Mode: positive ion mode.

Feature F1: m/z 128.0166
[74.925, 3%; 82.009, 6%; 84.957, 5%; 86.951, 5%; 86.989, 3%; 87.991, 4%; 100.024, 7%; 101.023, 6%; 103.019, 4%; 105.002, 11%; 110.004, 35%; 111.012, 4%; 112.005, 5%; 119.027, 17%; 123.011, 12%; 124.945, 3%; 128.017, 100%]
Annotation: Ion C5H6NOS+, likely [M+H]+ of C5H5NOS; structure open. Eluted at 0.2 min.

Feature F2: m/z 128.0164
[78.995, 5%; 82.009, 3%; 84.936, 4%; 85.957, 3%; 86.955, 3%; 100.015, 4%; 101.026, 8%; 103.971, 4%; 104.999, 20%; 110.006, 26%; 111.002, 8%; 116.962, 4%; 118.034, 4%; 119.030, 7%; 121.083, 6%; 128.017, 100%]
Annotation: Ion C5H6NOS+, likely [M+H]+ of C5H5NOS; structure open. Eluted at 0.2 min.

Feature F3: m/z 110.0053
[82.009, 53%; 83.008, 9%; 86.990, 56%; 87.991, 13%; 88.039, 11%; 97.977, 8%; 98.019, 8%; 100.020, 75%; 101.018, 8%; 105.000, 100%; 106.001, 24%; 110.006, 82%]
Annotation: Ion formula probably C5H4NS+. This ion alone may not settle the call. Much of the strong signal is not assigned to this ion. Eluted at 0.2 min.

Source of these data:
Species: Homo sapiens
MS platform: maXis
Material: feces
Clinical group: healthy
Project: DrugMetabolism
Tags: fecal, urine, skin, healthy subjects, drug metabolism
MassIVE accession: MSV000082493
